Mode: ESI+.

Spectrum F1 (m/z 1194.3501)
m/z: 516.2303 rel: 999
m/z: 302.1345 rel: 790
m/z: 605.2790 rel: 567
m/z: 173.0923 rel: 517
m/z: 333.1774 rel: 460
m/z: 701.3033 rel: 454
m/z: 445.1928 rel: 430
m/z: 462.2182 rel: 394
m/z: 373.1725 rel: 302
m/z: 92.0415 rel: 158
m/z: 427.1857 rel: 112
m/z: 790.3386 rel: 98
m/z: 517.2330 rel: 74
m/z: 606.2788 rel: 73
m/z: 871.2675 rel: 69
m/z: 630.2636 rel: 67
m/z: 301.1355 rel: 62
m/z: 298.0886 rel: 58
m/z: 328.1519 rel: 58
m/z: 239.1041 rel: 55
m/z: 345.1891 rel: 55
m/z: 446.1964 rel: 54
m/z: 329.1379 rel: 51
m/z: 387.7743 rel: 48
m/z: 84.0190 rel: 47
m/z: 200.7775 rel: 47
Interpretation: Tentatively CC(=O)NC1C(OP(=O)(O)OP(=O)(O)OCC2OC(n3ccc(=O)[nH]c3=O)C(O)C2O)OC(CO)C(O)C1OC(C)C(=O)NC(C)C(=O)NC(CCC(=O)NC(CCCC(N)C(=O)O)C(=O)NC(C)C(=O)NC(C)C(=O)O)C(=O)O or a related isomer (C41H65N9O28P2, [M+H]+). Confidence 0.50. RT = 338 s.
Possible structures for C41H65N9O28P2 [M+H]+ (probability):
0.41 CC(=O)NC1C(OP(=O)(O)OP(=O)(O)OCC2OC(n3ccc(=O)[nH]c3=O)C(O)C2O)OC(CO)C(O)C1OC(C)C(=O)NC(C)C(=O)NC(CCC(=O)NC(CCCC(N)C(=O)O)C(=O)NC(C)C(=O)NC(C)C(=O)O)C(=O)O
0.07 CC(=O)NC1C(OP(=O)(O)OP(=O)(O)OCC2OC(n3ccc(=O)[nH]c3=O)C(O)C2O)OC(CO)C(O)C1OC(C)C(=O)NC(C)C(=O)NC(CCC(=O)O)C(=O)NC(CCCC(N)C(=O)O)C(=O)NC(C)C(=O)NC(C)C(=O)O
0.03 CC(=O)NC1C(OP(=O)(O)OP(=O)(O)OCC2OC(n3ccc(=O)[nH]c3=O)C(O)C2O)OC(CO)C(O)C1OC(C)C(=O)NC(C)C(=O)NC(CCC(=O)NC(CCCC(N)C(=O)NC(C)C(=O)NC(C)C(=O)O)C(=O)O)C(=O)O
0.49 something else

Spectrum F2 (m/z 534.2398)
m/z: 101.0602 rel: 999 annotation: C5H9O2+
m/z: 173.0811 rel: 881 annotation: C8H13O4+
m/z: 141.0546 rel: 577 annotation: C7H9O3+
m/z: 155.0703 rel: 498 annotation: C8H11O3+
m/z: 258.1706 rel: 332 annotation: C13H24NO4+
m/z: 187.0964 rel: 284 annotation: C9H15O4+
m/z: 111.0447 rel: 226 annotation: C6H7O2+
m/z: 81.0342 rel: 224 annotation: C5H5O+
m/z: 97.0290 rel: 118 annotation: C5H5O2+
m/z: 151.0605 rel: 115 annotation: C5H11O5+
m/z: 109.0290 rel: 109 annotation: C6H5O2+
m/z: 133.0497 rel: 98 annotation: C5H9O4+
m/z: 95.0495 rel: 97 annotation: C6H7O+
m/z: 99.0447 rel: 97 annotation: C5H7O2+
m/z: 127.0758 rel: 74 annotation: C7H11O2+
m/z: 298.0876 rel: 70
m/z: 227.0410 rel: 56 annotation: C6H11O9+
m/z: 161.1760 rel: 52
m/z: 70.0660 rel: 51
m/z: 194.0856 rel: 49
m/z: 127.0399 rel: 48 annotation: C6H7O3+
Interpretation: Best ion formula, uncertain: C20H40NO15+. Confidence 0.51. RT = 342 s

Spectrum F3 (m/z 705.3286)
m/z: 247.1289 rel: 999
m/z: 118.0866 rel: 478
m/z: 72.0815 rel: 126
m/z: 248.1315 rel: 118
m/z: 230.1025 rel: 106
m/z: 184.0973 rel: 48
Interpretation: Low-mass fragments fit 118.0866 C5H12NO2+, 72.0815 C4H10N+. Tentative formulas, best first: C28H53N2O18+ 0.10. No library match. RT = 349 s

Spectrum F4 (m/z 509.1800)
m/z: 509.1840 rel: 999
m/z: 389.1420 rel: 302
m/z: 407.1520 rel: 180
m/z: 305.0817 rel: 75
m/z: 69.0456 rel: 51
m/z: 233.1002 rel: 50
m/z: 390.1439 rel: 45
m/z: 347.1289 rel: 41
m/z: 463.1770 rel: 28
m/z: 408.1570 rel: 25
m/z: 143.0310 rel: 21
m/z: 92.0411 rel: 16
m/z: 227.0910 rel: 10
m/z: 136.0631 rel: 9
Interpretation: Neutral losses: C6H10O5 to 347.1289. Low-mass fragments fit 69.0456 C3H5N2+. Tentative formulas, best first: C27H26N4NaO5+ 0.13. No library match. RT = 347 s

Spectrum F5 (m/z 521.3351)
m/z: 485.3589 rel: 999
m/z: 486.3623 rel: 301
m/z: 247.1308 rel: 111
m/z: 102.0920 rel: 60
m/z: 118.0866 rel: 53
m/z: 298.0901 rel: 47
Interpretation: Neutral losses: HCl to 485.3589. Low-mass fragments fit 118.0866 C5H12NO2+, 102.0920 C5H12NO+. No formula scored well. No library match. RT = 354 s

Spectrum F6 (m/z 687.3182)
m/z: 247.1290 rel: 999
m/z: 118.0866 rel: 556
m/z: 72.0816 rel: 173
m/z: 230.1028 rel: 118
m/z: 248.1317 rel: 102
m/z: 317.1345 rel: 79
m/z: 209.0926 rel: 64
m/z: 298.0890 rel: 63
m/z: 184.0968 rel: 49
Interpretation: Low-mass fragments fit 118.0866 C5H12NO2+, 72.0816 C4H10N+. Tentative formulas, best first: C28H51N2O17+ 0.22. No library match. RT = 348 s

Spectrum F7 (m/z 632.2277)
m/z: 357.1269 rel: 999 annotation: C13H22N2NaO8+
m/z: 267.0952 rel: 241 annotation: C10H16N2NaO5+
m/z: 358.1303 rel: 145
m/z: 481.1897 rel: 30
Interpretation: C24H39N3NaO15+; most likely C24H39N3O15 as [M+Na]+. No structure assigned. Another ion of the same compound would help confirm this. Confidence 0.75. RT = 353 s

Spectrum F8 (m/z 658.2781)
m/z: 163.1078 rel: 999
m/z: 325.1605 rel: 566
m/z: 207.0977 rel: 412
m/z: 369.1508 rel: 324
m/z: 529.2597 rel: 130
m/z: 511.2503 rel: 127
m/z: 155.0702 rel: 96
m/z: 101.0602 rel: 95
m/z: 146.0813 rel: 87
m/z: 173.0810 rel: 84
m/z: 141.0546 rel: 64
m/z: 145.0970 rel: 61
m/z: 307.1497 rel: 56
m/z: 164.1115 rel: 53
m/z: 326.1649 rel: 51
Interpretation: Low-mass fragments fit 163.1078 C6H15N2O3+, 146.0813 C6H12NO3+, 101.0602 C5H9O2+. No formula scored well. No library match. RT = 336 s

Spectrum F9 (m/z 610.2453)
m/z: 209.0923 rel: 999 annotation: C10H13N2O3+
m/z: 317.1344 rel: 740 annotation: C13H21N2O7+
m/z: 227.1027 rel: 426 annotation: C10H15N2O4+
m/z: 167.0819 rel: 168 annotation: C8H11N2O2+
m/z: 168.0657 rel: 164 annotation: C8H10NO3+
m/z: 210.0952 rel: 131
m/z: 318.1387 rel: 111
m/z: 102.0557 rel: 90 annotation: C4H8NO2+
m/z: 126.0553 rel: 62 annotation: C6H8NO2+
m/z: 240.1097 rel: 57 annotation: C8H18NO7+
m/z: 241.1119 rel: 56
m/z: 108.0449 rel: 51 annotation: C6H6NO+
m/z: 479.1459 rel: 44
Interpretation: C24H40N3O15+; most likely C24H39N3O15 as [M+H]+. No structure assigned. Confidence 0.81. RT = 349 s

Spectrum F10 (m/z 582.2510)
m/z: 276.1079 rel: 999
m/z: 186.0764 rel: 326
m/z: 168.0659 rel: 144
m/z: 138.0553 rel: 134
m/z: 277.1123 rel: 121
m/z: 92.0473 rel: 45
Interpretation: Tentative formulas, best first: C35H36NO7+ 0.12. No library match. RT = 338 s

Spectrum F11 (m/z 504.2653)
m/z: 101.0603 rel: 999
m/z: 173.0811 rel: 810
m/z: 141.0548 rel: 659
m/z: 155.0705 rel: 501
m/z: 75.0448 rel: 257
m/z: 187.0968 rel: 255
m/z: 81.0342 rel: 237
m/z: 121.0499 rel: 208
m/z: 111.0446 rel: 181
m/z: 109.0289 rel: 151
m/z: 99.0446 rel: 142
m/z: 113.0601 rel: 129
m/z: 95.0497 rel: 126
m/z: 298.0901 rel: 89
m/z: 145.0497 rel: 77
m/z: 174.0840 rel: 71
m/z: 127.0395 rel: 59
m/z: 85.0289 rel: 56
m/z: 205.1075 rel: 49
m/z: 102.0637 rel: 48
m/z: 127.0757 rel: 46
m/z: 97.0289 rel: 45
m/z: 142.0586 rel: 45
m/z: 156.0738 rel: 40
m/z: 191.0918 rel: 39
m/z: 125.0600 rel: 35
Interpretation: Low-mass fragments fit 127.0395 C6H7O3+, 111.0446 C6H7O2+, 109.0289 C6H5O2+, 101.0603 C5H9O2+, 99.0446 C5H7O2+, 95.0497 C6H7O+, 85.0289 C4H5O2+, 81.0342 C5H5O+, 75.0448 C3H7O2+. No formula scored well. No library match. RT = 347 s

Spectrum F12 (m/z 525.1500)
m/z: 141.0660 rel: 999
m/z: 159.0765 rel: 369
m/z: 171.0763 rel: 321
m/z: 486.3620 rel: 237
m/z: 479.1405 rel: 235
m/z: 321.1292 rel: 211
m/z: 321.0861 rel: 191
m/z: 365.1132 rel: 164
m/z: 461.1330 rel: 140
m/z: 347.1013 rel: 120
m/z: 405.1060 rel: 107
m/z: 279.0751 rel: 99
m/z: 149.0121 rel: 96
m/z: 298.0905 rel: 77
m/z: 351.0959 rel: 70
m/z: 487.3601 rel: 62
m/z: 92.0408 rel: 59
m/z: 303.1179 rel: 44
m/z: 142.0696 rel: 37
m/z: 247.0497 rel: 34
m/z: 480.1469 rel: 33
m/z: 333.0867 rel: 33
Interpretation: Low-mass fragments fit 171.0763 C7H11N2O3+, 159.0765 C6H11N2O3+, 141.0660 C6H9N2O2+. No formula scored well. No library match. RT = 352 s

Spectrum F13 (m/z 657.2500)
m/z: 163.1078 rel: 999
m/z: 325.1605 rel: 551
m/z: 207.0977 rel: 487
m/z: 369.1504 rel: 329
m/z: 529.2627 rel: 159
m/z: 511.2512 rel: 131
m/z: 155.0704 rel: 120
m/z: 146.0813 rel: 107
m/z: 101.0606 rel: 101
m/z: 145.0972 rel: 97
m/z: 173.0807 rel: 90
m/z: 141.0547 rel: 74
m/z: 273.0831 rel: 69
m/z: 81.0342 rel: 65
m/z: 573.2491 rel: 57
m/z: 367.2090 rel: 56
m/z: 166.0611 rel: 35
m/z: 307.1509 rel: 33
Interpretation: Low-mass fragments fit 163.1078 C6H15N2O3+, 146.0813 C6H12NO3+, 145.0972 C6H13N2O2+, 101.0606 C5H9O2+, 81.0342 C5H5O+. No formula scored well. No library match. RT = 339 s

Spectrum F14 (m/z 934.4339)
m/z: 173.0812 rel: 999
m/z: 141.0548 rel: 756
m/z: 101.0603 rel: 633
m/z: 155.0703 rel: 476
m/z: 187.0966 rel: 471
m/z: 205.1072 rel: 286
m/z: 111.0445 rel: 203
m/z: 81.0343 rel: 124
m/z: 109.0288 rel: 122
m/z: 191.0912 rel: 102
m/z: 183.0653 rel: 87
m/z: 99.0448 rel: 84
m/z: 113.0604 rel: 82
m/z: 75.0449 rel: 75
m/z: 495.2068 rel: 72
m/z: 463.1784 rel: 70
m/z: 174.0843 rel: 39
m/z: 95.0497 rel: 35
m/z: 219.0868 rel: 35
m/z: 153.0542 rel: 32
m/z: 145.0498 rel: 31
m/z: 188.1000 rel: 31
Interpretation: Low-mass fragments fit 113.0604 C6H9O2+, 101.0603 C5H9O2+, 99.0448 C5H7O2+, 81.0343 C5H5O+, 75.0449 C3H7O2+. No formula scored well. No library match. RT = 349 s

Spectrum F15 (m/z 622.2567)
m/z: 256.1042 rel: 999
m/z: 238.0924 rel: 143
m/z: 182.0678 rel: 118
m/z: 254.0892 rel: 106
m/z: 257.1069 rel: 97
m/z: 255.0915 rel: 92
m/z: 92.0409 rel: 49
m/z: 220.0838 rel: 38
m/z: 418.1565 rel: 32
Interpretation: Tentative formulas, best first: C31H39F3N3O5S+ 0.28. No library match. RT = 351 s

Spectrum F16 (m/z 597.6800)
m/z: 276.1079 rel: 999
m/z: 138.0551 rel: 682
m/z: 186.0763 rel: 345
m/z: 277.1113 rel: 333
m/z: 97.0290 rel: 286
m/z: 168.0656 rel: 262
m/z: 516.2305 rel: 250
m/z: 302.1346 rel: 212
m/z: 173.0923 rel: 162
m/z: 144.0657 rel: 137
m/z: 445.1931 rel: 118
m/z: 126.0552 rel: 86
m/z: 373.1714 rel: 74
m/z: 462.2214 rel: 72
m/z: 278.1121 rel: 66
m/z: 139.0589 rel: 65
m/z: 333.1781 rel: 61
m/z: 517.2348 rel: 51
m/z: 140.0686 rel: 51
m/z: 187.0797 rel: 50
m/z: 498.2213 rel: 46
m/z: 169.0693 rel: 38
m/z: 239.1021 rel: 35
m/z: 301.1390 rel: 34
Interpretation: Low-mass fragments fit 173.0923 C7H13N2O3+, 144.0657 C6H10NO3+, 97.0290 C5H5O2+. No formula scored well. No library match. RT = 338 s

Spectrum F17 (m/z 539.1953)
m/z: 539.1957 rel: 999 annotation: C20H36NaO15+ precursor
m/z: 389.1420 rel: 171 annotation: C15H26NaO10+
m/z: 290.0089 rel: 70
m/z: 335.0976 rel: 66
m/z: 521.1893 rel: 64
m/z: 298.0902 rel: 57
m/z: 407.1526 rel: 56 annotation: C15H28NaO11+
m/z: 481.1827 rel: 41
m/z: 130.9822 rel: 41
m/z: 155.0707 rel: 40 annotation: C8H11O3+
m/z: 122.9959 rel: 40
m/z: 323.8265 rel: 40
m/z: 84.0740 rel: 36
m/z: 203.0689 rel: 36
Interpretation: Best ion formula, uncertain: C20H36NaO15+. Confidence 0.83. RT = 336 s

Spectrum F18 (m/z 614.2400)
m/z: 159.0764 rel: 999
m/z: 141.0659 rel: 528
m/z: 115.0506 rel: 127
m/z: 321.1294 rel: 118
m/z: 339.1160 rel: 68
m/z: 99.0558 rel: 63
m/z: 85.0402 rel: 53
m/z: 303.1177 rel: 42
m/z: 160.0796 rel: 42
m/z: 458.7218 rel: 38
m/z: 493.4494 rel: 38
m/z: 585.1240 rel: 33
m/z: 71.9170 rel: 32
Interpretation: Low-mass fragments fit 159.0764 C6H11N2O3+, 141.0659 C6H9N2O2+, 115.0506 C4H7N2O2+, 99.0558 C4H7N2O+, 85.0402 C3H5N2O+. No formula scored well. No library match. RT = 339 s

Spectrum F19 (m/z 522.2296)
m/z: 247.1291 rel: 999 annotation: C10H19N2O5+
m/z: 118.0867 rel: 541 annotation: C5H12NO2+
m/z: 522.2299 rel: 185 annotation: C21H36N3O12+ precursor
m/z: 485.3584 rel: 166
m/z: 72.0816 rel: 130 annotation: C4H10N+
m/z: 248.1326 rel: 110
m/z: 230.1021 rel: 94
m/z: 486.3622 rel: 53
m/z: 348.2129 rel: 44 annotation: C15H30N3O6+
m/z: 334.1979 rel: 41 annotation: C14H28N3O6+
m/z: 184.0978 rel: 38
m/z: 130.0501 rel: 37
m/z: 298.0898 rel: 32
Interpretation: Best ion formula, uncertain: C21H36N3O12+. Confidence 0.71. RT = 345 s

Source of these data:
Species: Nostoc punctiforme
MS platform: Q Exactive
Study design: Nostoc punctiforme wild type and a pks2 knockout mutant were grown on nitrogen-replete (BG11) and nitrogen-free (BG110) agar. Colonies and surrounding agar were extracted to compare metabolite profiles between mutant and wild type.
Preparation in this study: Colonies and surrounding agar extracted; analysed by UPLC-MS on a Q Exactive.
Sample: strain: ATCC 29133 (PCC 73102); extract: colony and surrounding agar; genotype: wild type
Data set: Nostoc punctiforme ATCC 29133
